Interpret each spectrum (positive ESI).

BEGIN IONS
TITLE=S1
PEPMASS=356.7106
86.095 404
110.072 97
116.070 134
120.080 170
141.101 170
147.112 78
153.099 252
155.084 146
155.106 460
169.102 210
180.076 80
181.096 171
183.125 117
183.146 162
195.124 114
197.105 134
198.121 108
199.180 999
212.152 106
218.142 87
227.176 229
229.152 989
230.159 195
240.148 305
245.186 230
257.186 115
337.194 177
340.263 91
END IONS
Small ions: 147.112 C6H15N2O2+, 116.070 C5H10NO2+, 86.095 C5H12N+. RT 158 s.

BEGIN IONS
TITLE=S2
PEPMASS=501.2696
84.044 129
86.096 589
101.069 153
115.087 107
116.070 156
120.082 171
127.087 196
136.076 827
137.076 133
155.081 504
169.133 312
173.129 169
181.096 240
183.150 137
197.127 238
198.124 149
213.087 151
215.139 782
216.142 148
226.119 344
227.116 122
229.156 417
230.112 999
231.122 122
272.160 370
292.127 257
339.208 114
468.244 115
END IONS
Best ion formula, uncertain: C26H37N4O6+. The call may need more than this one scan. Confidence 0.67. RT 158 s.
Fragment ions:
  84.044 = C4H6NO+
  86.096 = C5H12N+
  115.087 = C5H11N2O+
  116.070 = C5H10NO2+
  127.087 = C6H11N2O+
  136.076 = C8H10NO+
  155.081 = C7H11N2O2+
  169.133 = C9H17N2O+
  173.129 = C8H17N2O2+
  181.096 = C9H13N2O2+
  197.127 = C10H17N2O2+
  198.124 = C9H16N3O2+
  213.087 = C9H13N2O4+
  215.139 = C10H19N2O3+
  227.116 = C14H15N2O+
  229.156 = C14H19N3+•
  230.112 = C9H16N3O4+
  272.160 = C12H22N3O4+
  292.127 = C14H18N3O4+
Possible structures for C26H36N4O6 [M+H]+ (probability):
  CCC(C)C(NC(=O)C1CCCN1C(=O)C(Cc1ccccc1)NC(=O)C1CCCN1C=O)C(=O)O (in silico) 0.09
  CC(C)CC(NC(=O)C1CCCN1C(=O)C(Cc1ccccc1)NC(=O)C1CCCN1C=O)C(=O)O (in silico) 0.04
  other 0.87

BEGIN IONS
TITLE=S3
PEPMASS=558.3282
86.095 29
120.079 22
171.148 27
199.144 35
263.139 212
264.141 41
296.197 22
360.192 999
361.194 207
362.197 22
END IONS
Likely CC(C)C(N)C(=O)NC(C(=O)N1CCCC1C(=O)N1CCCC1C(=O)NC(Cc1ccccc1)C(=O)O)C(C)C or a close isomer (C29H43N5O6, [M+H]+). Likely class: Polypeptides. Confidence 0.78. RT 159 s.
Fragment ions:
  263.139 = C14H19N2O3+
  360.192 = C19H26N3O4+
Possible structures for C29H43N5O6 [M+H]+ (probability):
  CC(C)C(N)C(=O)NC(C(=O)N1CCCC1C(=O)N1CCCC1C(=O)NC(Cc1ccccc1)C(=O)O)C(C)C 0.78
  other 0.22

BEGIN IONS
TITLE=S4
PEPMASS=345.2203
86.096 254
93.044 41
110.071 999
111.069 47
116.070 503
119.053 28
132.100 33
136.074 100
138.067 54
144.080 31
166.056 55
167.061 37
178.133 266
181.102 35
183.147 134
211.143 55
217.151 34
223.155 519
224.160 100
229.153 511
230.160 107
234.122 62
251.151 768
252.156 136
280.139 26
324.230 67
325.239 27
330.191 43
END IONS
Probably not a sample metabolite as such: magnesium adduct ion, MgC13H34N2O5Na+. Confidence 0.51. RT 160 s.

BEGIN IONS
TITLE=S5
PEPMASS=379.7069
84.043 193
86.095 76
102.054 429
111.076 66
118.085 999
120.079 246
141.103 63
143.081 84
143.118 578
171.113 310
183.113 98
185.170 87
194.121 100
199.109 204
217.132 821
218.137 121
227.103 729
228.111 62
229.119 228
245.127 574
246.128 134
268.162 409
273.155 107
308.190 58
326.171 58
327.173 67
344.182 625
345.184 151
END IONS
Small ions: 141.103 C7H13N2O+, 118.085 C5H12NO2+, 102.054 C4H8NO2+, 86.095 C5H12N+. RT 161 s.

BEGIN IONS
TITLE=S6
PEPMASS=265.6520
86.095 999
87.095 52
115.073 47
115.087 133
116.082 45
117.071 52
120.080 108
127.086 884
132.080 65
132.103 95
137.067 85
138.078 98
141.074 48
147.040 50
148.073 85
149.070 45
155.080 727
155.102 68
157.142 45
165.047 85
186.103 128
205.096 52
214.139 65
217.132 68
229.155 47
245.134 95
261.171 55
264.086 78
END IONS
No confident match or formula. RT 161 s.

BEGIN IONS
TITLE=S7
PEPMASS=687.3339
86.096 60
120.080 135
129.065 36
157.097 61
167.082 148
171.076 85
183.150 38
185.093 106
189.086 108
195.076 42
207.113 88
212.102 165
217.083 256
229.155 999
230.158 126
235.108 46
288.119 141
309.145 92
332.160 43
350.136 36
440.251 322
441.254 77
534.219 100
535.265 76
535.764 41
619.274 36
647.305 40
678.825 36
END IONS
Small ions: 86.096 C5H12N+. RT 162 s.

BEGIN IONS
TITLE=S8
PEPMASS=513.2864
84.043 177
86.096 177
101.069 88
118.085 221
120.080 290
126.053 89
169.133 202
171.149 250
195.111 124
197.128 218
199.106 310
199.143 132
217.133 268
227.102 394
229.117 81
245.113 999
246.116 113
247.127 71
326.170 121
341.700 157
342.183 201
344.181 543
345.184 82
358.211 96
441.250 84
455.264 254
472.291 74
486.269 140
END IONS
Small ions: 118.085 C5H12NO2+, 101.069 C4H9N2O+, 86.096 C5H12N+. RT 165 s.

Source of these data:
Source given for the study: Homo sapiens
Instrument: maXis
Sample: medium: reinforced clostridial medium; extract: SPE, 100% methanol elution; setting: aerobic; strain: Streptococcus anginosus F0211; material: culture supernatant; method: C18 reverse phase, positive ESI, maXis Impact HD
Title: HMP cultures full set
